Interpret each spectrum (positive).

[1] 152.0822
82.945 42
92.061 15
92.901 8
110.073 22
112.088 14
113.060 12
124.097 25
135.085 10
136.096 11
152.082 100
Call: Tentative composition C7H10N3O+. This scan alone may not settle the call. Elutes at 863 s.

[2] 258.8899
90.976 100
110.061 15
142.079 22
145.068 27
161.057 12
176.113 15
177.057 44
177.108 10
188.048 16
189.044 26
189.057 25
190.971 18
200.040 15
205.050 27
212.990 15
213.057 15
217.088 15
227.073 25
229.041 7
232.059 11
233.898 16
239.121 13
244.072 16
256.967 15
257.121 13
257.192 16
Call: Likely salt cluster ion: CH5O4Cl2Na3K+. This scan alone may not settle the call. Confidence 0.94. Elutes at 853 s.

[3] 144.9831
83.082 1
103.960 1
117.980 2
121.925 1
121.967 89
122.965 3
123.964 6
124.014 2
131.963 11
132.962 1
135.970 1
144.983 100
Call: Likely inorganic or metal-containing ion. Confidence 0.80. Elutes at 867 s.

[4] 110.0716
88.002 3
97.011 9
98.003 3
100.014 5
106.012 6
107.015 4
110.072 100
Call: The ion is C5H8N3+. This scan alone may not settle the call. Elutes at 873 s.

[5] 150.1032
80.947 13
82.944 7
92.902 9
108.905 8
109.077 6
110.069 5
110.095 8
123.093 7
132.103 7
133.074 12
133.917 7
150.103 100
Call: Tentative composition C8H12N3+. This scan alone may not settle the call. Elutes at 841 s.

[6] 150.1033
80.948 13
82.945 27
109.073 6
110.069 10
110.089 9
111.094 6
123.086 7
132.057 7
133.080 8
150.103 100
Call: Tentative composition C8H12N3+. This scan alone may not settle the call. Elutes at 862 s.

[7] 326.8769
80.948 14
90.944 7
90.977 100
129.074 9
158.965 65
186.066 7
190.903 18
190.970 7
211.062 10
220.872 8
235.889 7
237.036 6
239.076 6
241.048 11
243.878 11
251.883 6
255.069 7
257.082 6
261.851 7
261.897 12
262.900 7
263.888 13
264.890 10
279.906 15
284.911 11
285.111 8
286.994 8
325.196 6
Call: Likely inorganic or metal-containing ion. This scan alone may not settle the call. Confidence 0.75. Elutes at 851 s.

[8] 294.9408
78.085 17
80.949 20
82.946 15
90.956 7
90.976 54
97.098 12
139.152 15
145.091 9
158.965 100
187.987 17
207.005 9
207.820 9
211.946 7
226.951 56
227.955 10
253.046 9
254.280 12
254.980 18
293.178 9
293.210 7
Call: Likely inorganic or metal-containing ion. Confidence 0.80. Elutes at 856 s.

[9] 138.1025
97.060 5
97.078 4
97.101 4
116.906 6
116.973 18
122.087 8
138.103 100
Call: The ion is C7H12N3+. This scan alone may not settle the call. Elutes at 841 s.

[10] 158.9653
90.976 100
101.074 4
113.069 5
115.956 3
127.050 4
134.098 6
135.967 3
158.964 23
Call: Likely salt cluster ion: C2H2O4Na3+. This scan alone may not settle the call. Confidence 0.92. Elutes at 844 s.

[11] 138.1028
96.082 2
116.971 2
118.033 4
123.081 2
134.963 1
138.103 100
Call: Tentative composition C7H12N3+. Elutes at 874 s.

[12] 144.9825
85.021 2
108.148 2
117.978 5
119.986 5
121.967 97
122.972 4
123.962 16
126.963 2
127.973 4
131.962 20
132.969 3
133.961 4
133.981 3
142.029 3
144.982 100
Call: Likely inorganic or metal-containing ion. Confidence 0.80. Elutes at 834 s.

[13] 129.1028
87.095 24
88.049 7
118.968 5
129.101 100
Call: The ion is C6H13N2O+. This scan alone may not settle the call. Elutes at 873 s.

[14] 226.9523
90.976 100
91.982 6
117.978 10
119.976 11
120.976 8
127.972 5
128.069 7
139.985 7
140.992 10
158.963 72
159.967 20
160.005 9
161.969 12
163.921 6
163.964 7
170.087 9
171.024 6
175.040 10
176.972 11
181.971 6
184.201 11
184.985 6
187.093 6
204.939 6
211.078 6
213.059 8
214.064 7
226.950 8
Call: Likely salt cluster ion: C3HO4F3Na3+. This scan alone may not settle the call. Confidence 0.95. Elutes at 862 s.

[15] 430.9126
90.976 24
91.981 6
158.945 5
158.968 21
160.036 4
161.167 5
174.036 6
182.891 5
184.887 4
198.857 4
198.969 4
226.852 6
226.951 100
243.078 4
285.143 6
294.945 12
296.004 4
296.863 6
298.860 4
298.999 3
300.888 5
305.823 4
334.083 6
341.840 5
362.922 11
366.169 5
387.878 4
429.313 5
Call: Likely inorganic or metal-containing ion. Confidence 0.80. Elutes at 870 s.

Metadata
Organism or sample type: Citrus sinensis
Instrument: maXis 4G
Preparation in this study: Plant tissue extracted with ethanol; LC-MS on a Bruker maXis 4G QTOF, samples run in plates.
Health: Survivor
Hlb disease rating: 1.5
Strain: Parson Brown
Genotype: rootstock: Sour Orange
Material: Budwood
Dataset: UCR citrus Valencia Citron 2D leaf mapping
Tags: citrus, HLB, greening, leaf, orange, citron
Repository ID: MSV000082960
